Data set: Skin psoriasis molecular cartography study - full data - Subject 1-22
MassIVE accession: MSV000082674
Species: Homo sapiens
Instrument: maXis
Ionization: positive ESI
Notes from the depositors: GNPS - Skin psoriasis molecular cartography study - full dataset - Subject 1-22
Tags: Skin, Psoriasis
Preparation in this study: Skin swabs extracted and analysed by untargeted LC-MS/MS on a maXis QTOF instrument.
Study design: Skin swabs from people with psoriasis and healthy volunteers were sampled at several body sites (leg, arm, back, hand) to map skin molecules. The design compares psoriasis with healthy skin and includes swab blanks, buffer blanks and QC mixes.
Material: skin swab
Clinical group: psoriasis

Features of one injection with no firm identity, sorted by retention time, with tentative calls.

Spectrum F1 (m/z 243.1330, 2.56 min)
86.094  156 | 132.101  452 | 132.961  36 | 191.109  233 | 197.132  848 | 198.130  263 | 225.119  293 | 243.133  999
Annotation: Composition C11H19N2O4+; not identified further. A better scan would help confirm this.

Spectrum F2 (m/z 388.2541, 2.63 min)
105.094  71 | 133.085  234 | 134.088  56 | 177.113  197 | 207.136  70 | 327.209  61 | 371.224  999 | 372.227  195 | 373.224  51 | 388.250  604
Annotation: [M+NH4]+ of C16H34O9, probably Octaethylene glycol, OCCOCCOCCOCCOCCOCCOCCOCCO. Likely class: Organooxygen compounds. A better scan would help confirm this.
Chance of each structure for C16H34O9 [M+NH4]+: Octaethylene glycol, OCCOCCOCCOCCOCCOCCOCCOCCO: 0.85; none of these: 0.15
Fragment ions: m/z 133.085 C6H13O3+ (*CCOCCOCCO); m/z 177.113 C8H17O4+ (*CCOCCOCCOCCO); m/z 207.136 C13H19O2+; m/z 371.224 C16H35O9+; m/z 388.250 C16H38NO9+ precursor

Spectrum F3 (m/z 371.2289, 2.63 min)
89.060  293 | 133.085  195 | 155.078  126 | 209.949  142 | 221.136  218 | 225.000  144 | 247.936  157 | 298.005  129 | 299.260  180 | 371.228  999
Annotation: Composition C16H35O9+; not identified further. A better scan would help confirm this.

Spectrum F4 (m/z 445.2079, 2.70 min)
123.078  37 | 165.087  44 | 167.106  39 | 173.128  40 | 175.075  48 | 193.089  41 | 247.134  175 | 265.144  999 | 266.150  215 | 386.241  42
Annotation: [M+H]+ of C21H32O10; a weak lead is dihydrophaseic acid 4-O-glucoside, CC(C=CC1(O)C2(C)COC1(C)CC(OC1OC(CO)C(O)C(O)C1O)C2)=CC(=O)O or something close to it. Likely class: Prenol lipids.
Chance of each structure for C21H32O10 [M+H]+: dihydrophaseic acid 4-O-glucoside, CC(C=CC1(O)C2(C)COC1(C)CC(OC1OC(CO)C(O)C(O)C1O)C2)=CC(=O)O: 0.67; CC1C2(OC3OC(CO)C(O)C(O)C3O)CC34CC(=O)OC3(CC(O)C4C)C1(C)CO2: 0.09; none of these: 0.24
Fragment ions: m/z 175.075 C11H11O2+; m/z 247.134 C15H19O3+; m/z 265.144 C15H21O4+

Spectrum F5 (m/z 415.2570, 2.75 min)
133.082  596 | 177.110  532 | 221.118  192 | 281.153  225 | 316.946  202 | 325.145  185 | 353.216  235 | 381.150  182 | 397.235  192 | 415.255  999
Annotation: Best ion formula, uncertain: C18H39O10+. A better scan would help confirm this. Much of the strong signal is not assigned to this ion.

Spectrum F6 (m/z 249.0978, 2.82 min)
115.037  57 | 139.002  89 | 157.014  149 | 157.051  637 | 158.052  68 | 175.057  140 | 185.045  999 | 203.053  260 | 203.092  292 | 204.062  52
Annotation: C10H17O7+; most likely C10H16O7 as [M+H]+. No structure assigned. Likely class: Carboxylic acids and derivatives. A better scan would help confirm this.
Chance of each structure for C10H16O7 [M+H]+: 5-ethoxy-3-ethoxycarbonyl-3-hydroxy-5-oxopentanoic acid, CCOC(=O)CC(O)(CC(=O)O)C(=O)OCC: 0.25; CCOC(=O)CC(O)(CC(=O)OCC)C(=O)O: 0.24; 2-ethoxy-2-(2-ethoxy-2-oxoethyl)butanedioic acid, CCOC(=O)CC(CC(=O)O)(OCC)C(=O)O: 0.04; none of these: 0.47
Fragment ions: m/z 185.045 C8H9O5+; m/z 203.092 C9H15O5+

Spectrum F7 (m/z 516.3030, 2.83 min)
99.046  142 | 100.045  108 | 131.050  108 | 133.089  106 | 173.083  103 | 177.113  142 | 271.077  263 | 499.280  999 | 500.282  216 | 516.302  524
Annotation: Best ion formula, uncertain: C23H42N5O8+. This spectrum alone may not be enough to confirm it.
Fragment ions: m/z 131.050 C9H7O+; m/z 133.089 C9H11N+•; m/z 173.083 C9H9N4+; m/z 271.077 C19H11O2+; m/z 499.280 C23H39N4O8+; m/z 516.302 C23H42N5O8+ precursor

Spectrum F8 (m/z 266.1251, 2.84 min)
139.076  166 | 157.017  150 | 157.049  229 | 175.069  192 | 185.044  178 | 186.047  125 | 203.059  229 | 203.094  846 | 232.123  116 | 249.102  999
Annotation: Best ion formula, uncertain: C10H20NO7+. A better scan would help confirm this.

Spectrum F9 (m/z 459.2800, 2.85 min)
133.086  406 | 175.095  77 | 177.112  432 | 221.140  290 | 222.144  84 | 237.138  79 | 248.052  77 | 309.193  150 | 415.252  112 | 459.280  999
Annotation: Composition C20H43O11+; not identified further. A better scan would help confirm this.

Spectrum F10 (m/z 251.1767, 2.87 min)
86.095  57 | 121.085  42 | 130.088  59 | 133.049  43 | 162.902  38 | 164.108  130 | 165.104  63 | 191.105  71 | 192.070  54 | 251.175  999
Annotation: Best ion formula, uncertain: C14H23N2O2+. A better scan would help confirm this.

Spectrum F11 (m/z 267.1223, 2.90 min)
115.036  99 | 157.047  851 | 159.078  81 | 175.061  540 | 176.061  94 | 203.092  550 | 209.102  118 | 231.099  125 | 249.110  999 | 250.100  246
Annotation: Best ion formula, uncertain: C14H19O5+. Another ion of the same compound would help confirm this.
Fragment ions: m/z 175.061 C7H11O5+; m/z 203.092 C9H15O5+; m/z 249.110 C14H17O4+

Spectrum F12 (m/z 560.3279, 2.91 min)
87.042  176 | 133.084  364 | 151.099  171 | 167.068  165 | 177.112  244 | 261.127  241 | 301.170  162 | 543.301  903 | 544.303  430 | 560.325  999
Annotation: Mass differences fit NH3 to 543.301. Formula candidates: C28H47N3NaO7+ (85% of fragment height). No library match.

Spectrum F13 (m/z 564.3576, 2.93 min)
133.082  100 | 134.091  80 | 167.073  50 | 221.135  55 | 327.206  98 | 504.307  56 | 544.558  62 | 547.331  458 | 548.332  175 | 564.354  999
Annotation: Composition C24H54NO13+; not identified further. A better scan would help confirm this.

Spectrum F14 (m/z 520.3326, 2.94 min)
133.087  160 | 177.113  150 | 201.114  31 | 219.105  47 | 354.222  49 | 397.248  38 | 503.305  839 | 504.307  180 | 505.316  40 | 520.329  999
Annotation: [M+NH4]+ of C22H46O12, probably undecaethylene glycol, OCCOCCOCCOCCOCCOCCOCCOCCOCCOCCOCCO. Likely class: Organooxygen compounds.
Chance of each structure for C22H46O12 [M+NH4]+: undecaethylene glycol, OCCOCCOCCOCCOCCOCCOCCOCCOCCOCCOCCO: 0.83; none of these: 0.17
Fragment ions: m/z 133.087 C6H13O3+ (*CCOCCOCCO); m/z 177.113 C8H17O4+ (*CCOCCOCCOCCO); m/z 503.305 C22H47O12+; m/z 520.329 C22H50NO12+ precursor

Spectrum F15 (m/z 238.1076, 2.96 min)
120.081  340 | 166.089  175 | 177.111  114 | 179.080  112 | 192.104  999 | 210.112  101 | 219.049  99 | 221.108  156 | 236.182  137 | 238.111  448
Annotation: Composition C12H16NO4+; not identified further. A better scan would help confirm this.

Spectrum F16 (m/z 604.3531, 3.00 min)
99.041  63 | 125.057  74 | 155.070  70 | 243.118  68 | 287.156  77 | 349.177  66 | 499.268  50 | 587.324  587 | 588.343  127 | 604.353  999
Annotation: C26H54NO14+; most likely C26H50O14 as [M+NH4]+. No structure assigned. A better scan would help confirm this.
Chance of each structure for C26H50O14 [M+NH4]+: OCCOCCOCCOCCOCCOC1COC2C(OCCOCCOCCOCCOCCO)COC12 (in silico): 0.08; O=C(CCCCC(=O)OCCOCCOCCOCCOCCO)OCCOCCOCCOCCOCCO (in silico): 0.03; none of these: 0.89
Fragment ions: m/z 155.070 C8H11O3+; m/z 243.118 C19H15+; m/z 587.324 C26H51O14+; m/z 604.353 C26H54NO14+ precursor

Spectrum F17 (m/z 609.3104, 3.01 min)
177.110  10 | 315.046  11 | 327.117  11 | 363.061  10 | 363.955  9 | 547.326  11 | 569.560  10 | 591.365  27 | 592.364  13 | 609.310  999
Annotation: Best ion formula, uncertain: C26H50NaO14+. Another ion of the same compound would help confirm this.

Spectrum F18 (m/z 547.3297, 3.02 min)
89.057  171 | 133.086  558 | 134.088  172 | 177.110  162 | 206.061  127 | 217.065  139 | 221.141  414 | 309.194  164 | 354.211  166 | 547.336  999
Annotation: [M+H]+ of C24H50O13, probably dodecaethylene glycol, OCCOCCOCCOCCOCCOCCOCCOCCOCCOCCOCCOCCO.

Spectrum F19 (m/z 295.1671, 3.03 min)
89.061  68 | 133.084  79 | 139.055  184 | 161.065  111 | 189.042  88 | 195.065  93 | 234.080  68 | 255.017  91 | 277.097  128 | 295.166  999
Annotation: Best ion formula, uncertain: C15H23N2O4+. A better scan would help confirm this.

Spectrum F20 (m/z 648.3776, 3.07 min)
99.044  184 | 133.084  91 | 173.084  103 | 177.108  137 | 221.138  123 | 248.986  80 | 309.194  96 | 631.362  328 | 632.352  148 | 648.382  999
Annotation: Best ion formula, uncertain: C28H58NO15+. A better scan would help confirm this.

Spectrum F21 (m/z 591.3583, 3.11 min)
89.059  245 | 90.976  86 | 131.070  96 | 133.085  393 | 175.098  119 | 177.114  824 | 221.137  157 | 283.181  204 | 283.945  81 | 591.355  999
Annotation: Composition C26H55O14+; not identified further.

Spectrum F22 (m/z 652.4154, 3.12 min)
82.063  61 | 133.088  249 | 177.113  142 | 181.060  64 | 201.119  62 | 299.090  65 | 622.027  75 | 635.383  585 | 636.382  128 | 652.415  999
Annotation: Best ion formula, uncertain: C28H62NO15+. A better scan would help confirm this.
Fragment ions: m/z 177.113 C8H17O4+; m/z 299.090 C17H15O5+; m/z 635.383 C28H59O15+; m/z 636.382 C27H58NO15+; m/z 652.415 C28H62NO15+ precursor

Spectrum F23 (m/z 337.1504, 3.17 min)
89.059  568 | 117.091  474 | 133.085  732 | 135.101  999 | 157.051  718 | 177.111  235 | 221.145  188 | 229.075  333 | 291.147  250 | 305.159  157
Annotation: Tentatively CCOCCOCCOC(=O)CC(O)(CC(=O)OCC)C(=O)O (C14H24O9, [M+H]+). Likely class: Carboxylic acids and derivatives. A better scan would help confirm this.
Chance of each structure for C14H24O9 [M+H]+: CCOCCOCCOC(=O)CC(O)(CC(=O)OCC)C(=O)O: 0.66; none of these: 0.34
Fragment ions: m/z 89.059 C4H9O2+; m/z 117.091 C6H13O2+; m/z 133.085 C6H13O3+; m/z 135.101 C6H15O3+; m/z 157.051 C7H9O4+; m/z 177.111 C8H17O4+

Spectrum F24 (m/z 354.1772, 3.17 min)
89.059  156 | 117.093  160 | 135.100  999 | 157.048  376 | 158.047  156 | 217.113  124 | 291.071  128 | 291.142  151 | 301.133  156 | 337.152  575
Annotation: Mass differences fit NH3 to 337.152. By mass alone: 135.100 C6H15O3+, 89.059 C4H9O2+. Often a marker: 89.059 (polyethylene glycol unit); isomers are possible. Formula candidates: C18H25N3NaO3+ (58% of fragment height). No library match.

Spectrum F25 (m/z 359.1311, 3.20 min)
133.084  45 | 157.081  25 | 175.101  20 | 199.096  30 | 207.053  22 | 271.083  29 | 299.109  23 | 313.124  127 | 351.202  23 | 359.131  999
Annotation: Mass differences fit CH2O2 to 313.124, C2H4O2 to 299.109. No confident formula. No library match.

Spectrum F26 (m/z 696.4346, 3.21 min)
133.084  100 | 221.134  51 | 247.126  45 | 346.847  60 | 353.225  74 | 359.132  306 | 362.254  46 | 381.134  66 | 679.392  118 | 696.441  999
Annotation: Best ion formula, uncertain: C30H66NO16+. A better scan would help confirm this.

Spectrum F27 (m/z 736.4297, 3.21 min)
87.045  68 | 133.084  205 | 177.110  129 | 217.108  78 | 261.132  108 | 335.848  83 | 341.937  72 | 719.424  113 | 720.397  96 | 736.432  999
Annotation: By mass alone: 87.045 C4H7O2+. No confident formula. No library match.

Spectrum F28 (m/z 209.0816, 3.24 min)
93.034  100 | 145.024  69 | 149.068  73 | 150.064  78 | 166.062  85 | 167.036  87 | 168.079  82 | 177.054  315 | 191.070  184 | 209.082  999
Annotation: C11H13O4+; most likely C11H12O4 as [M+H]+. No structure assigned.
Chance of each structure for C11H12O4 [M+H]+: Methyl ferulate, COC(=O)C=Cc1ccc(O)c(OC)c1: 0.19; none of these: 0.81
Fragment ions: m/z 93.034 C6H5O+; m/z 166.062 C9H10O3+•; m/z 168.079 C9H12O3+•; m/z 177.054 C10H9O3+; m/z 191.070 C11H11O3+; m/z 209.082 C11H13O4+ precursor

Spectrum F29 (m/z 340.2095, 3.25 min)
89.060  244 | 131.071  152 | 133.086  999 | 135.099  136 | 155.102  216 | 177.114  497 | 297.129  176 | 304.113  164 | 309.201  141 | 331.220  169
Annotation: Best ion formula, uncertain: C16H31NNaO5+. Another ion of the same compound would help confirm this.
Fragment ions: m/z 89.060 C4H9O2+; m/z 131.071 C6H11O3+; m/z 133.086 C6H13O3+; m/z 177.114 C11H15NO+•

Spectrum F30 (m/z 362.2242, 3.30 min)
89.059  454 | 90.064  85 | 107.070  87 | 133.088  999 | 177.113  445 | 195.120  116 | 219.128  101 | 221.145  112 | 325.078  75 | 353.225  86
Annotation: By mass alone: 107.070 C4H11O3+, 89.059 C4H9O2+. Often a marker: 89.059 (polyethylene glycol unit); isomers are possible. No confident formula. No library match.

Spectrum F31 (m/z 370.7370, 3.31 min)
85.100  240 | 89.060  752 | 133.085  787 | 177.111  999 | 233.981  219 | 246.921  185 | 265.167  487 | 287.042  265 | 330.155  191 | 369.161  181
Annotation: By mass alone: 89.060 C4H9O2+, 85.100 C6H13+. Often a marker: 89.060 (polyethylene glycol unit); isomers are possible. No confident formula. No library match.

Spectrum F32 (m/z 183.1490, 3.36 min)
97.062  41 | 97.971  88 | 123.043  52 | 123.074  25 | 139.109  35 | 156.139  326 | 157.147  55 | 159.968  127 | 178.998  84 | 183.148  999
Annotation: Best ion formula, uncertain: C10H19N2O+.

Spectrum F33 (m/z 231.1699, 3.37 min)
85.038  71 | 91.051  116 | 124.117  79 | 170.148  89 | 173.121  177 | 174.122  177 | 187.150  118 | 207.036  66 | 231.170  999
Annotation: Best ion formula, uncertain: C11H23N2O3+. A better scan would help confirm this.

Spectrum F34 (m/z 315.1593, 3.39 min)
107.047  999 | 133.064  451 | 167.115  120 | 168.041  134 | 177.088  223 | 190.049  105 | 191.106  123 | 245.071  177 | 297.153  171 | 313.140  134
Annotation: Composition C19H23O4+; not identified further. A better scan would help confirm this. Much of the strong signal is not assigned to this ion.
